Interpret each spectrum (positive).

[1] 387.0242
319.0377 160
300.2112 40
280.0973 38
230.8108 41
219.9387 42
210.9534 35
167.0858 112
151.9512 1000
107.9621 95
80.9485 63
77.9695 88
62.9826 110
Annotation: Reads as inorganic or metal-containing ion. tR 215 s.

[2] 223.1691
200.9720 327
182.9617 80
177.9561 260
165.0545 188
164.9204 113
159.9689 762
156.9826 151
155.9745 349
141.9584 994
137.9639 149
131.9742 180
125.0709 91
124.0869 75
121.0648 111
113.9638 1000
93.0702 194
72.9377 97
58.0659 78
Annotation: Likely formula C14H22O2 ([M+H]+, ion C14H23O2+). Some main peaks are unassigned, so the spectrum may be mixed. tR 216 s.

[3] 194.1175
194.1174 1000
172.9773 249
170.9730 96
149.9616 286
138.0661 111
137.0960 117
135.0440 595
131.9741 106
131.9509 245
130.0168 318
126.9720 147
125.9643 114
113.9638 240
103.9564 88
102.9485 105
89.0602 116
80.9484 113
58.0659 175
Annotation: The ion is C11H16NO2+. This scan alone may not settle the call. tR 216 s.

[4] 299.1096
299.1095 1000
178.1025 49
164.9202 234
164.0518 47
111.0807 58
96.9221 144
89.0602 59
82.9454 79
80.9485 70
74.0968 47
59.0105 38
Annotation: The ion is C12H20NaO7+. This ion alone may not settle the call. tR 217 s.

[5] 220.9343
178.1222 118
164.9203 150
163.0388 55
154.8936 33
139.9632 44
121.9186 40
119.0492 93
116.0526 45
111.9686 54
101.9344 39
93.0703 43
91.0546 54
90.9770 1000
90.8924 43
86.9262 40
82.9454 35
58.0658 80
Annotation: Reads as inorganic or metal-containing ion. tR 217 s.

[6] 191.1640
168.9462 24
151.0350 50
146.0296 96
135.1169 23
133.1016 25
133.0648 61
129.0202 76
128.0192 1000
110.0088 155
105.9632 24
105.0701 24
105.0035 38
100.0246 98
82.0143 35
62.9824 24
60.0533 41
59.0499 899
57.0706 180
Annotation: Likely formula C10H22O3 ([M+H]+, ion C10H23O3+). Some main peaks are unassigned, so the spectrum may be mixed. tR 217 s.

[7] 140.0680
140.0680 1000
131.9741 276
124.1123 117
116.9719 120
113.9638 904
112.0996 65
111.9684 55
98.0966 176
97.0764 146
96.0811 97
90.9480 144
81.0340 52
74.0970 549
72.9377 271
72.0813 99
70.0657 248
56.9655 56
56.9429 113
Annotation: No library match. No confident formula. tR 220 s.

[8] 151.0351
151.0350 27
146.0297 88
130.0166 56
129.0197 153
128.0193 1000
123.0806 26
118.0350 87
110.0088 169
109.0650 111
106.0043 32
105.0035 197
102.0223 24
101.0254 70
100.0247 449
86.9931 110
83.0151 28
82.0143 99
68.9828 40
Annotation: Probably not a sample metabolite as such: magnesium adduct ion, MgC5H7N2O2+. tR 221 s.

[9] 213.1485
195.1377 594 = C12H19O2+ (H2O lost)
179.1428 252
177.1273 654 = C12H17O+ (2 H2O lost)
161.1323 392
159.1167 380 = C12H15+ (3 H2O lost)
149.1322 273 = C11H17+ (CH2O2 + H2O lost)
135.1167 613 = C10H15+ (C2H6O3 lost)
133.1012 364 = C10H13+ (C2H8O3 lost)
119.0856 1000 = C9H11+ (C3H10O3 lost)
111.0806 435 = C7H11O+
100.1124 274
97.0652 422 = C6H9O+
95.0859 602 = C7H11+
93.0702 237 = C7H9+
91.0547 271 = C7H7+
88.0761 342
81.0704 452 = C6H9+
67.0549 228 = C5H7+
Annotation: Likely formula C12H20O3 ([M+H]+, ion C12H21O3+). tR 222 s.

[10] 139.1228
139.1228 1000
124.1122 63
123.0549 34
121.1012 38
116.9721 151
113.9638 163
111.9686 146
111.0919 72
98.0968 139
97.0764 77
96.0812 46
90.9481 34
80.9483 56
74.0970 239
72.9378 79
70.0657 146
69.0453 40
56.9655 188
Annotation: Best ion formula, uncertain: C8H15N2+. The call may need more than this one scan. tR 222 s.

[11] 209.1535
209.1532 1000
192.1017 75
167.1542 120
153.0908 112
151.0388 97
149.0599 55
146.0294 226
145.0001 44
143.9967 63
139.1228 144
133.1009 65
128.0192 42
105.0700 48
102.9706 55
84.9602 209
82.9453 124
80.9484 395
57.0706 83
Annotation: The ion is C13H21O2+. This scan alone may not settle the call. Some main peaks are unassigned, so the spectrum may be mixed. tR 223 s.

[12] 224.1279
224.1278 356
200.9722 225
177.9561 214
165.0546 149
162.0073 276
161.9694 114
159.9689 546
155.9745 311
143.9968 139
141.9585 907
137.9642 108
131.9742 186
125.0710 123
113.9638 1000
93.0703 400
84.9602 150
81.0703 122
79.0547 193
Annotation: Best ion formula, uncertain: C12H18NO3+. The call may need more than this one scan. Some main peaks are unassigned, so the spectrum may be mixed. tR 224 s.

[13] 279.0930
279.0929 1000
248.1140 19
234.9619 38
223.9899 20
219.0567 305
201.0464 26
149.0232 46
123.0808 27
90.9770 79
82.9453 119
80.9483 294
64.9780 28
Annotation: The ion is C18H16OP+. This scan alone may not settle the call. tR 224 s.

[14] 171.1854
171.1853 66 = C10H23N2+ precursor
150.0141 22
149.9401 32
148.9767 51
143.1496 28
142.1463 259
130.9665 37
128.1433 81 = C8H18N+ (C2H5N lost)
113.1075 54 = C6H13N2+ (C4H10 lost)
101.1157 65
100.1124 1000 = C6H14N+ (C4H9N lost)
89.0714 76
88.9529 45
86.0968 35
83.0859 20
72.0813 53 = C4H10N+ (C6H13N lost)
72.0450 58
Annotation: Likely formula C10H22N2 ([M+H]+, ion C10H23N2+). tR 224 s.
Possible structures for C10H22N2 [M+H]+ (probability): N,N,N',N'-tetraethylethene-1,2-diamine, CCN(C=CN(CC)CC)CC (17%) | none of these (83%)

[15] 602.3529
374.2768 23
373.2736 83 = C24H37O3+
356.2674 28
355.2625 130
313.0695 33
312.0659 63
249.1073 48
248.1040 77
169.0925 26
168.0887 463
167.0853 1000 = C13H11+
Annotation: [M+NH4]+ of C30H48O11; a weak lead is Cholic acid glucuronide, CC(CCC(=O)O)C1CCC2C3C(O)CC4CC(OC5OC(C(=O)O)C(O)C(O)C5O)CCC4(C)C3CC(O)C12C or something close to it. Class: Steroids and steroid derivatives. This scan alone may not settle the call. tR 225 s.
Possible structures for C30H48O11 [M+NH4]+ (probability): Cholic acid glucuronide, CC(CCC(=O)O)C1CCC2C3C(O)CC4CC(OC5OC(C(=O)O)C(O)C(O)C5O)CCC4(C)C3CC(O)C12C (54%) | none of these (46%)

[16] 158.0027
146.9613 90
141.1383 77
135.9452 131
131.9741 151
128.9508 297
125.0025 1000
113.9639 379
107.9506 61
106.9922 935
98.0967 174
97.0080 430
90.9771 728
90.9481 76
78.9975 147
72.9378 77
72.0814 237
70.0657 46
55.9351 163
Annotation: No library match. No confident formula. tR 225 s.

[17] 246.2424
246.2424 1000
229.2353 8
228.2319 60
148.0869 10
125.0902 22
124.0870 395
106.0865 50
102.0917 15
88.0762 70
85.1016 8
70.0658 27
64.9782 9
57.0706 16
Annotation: The ion is C14H32NO2+. tR 226 s.

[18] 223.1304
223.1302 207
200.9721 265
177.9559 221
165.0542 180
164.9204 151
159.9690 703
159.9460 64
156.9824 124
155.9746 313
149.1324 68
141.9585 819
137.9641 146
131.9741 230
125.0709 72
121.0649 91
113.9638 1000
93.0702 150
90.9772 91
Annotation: The ion is C11H20NaO3+. This ion alone may not settle the call. Some main peaks are unassigned, so the spectrum may be mixed. tR 227 s.

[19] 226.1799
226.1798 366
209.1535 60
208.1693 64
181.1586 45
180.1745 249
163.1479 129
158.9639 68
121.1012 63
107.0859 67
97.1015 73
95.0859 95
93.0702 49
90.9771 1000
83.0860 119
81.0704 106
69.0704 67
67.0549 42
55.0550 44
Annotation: Best ion formula, uncertain: C13H24NO2+. Some main peaks are unassigned, so the spectrum may be mixed. tR 228 s.

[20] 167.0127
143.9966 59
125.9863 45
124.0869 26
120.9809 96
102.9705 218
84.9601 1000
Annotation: Reads as inorganic or metal-containing ion. tR 229 s.

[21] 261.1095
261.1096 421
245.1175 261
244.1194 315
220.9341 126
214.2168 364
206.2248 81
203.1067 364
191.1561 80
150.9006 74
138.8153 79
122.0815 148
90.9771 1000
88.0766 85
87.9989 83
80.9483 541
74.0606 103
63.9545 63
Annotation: The ion is C13H18NaO4+. This ion alone may not settle the call. Some main peaks are unassigned, so the spectrum may be mixed. tR 229 s.

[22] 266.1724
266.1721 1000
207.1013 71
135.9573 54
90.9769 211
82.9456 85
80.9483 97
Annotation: Best ion formula, uncertain: C13H25NNaO3+. This ion alone may not settle the call. tR 229 s.

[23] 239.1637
239.1636 100 = C14H23O3+ precursor
221.1539 80 = C14H21O2+ (H2O lost)
185.1321 38
167.1543 56
164.0787 120
163.0751 907
126.1279 54
123.0806 44 = C8H11O+
106.0373 78
105.0337 998 = C7H5O+
100.1125 111
97.0653 38
95.0861 47 = C7H11+
95.0497 100 = C6H7O+
90.9772 70
85.0654 38
80.9485 39
59.0499 1000 = C3H7O+
Annotation: Best ion formula, uncertain: C14H23O3+. This ion alone may not settle the call. tR 231 s.

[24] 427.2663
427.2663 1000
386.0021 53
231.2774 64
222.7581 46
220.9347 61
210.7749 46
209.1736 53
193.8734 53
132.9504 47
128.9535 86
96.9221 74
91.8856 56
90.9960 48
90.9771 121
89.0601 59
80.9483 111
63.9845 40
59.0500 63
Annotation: The ion is C21H40NaO7+. This ion alone may not settle the call. tR 231 s.

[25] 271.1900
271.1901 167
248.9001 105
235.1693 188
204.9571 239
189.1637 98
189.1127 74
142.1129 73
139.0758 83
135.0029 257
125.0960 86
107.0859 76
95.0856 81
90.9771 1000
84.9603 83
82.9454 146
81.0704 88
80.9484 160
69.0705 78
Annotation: The ion is C15H27O4+. This scan alone may not settle the call. Some main peaks are unassigned, so the spectrum may be mixed. tR 233 s.

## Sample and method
Sample origin: Homo sapiens
Acquired on: Q Exactive
Sample metadata: material: blood plasma
Project: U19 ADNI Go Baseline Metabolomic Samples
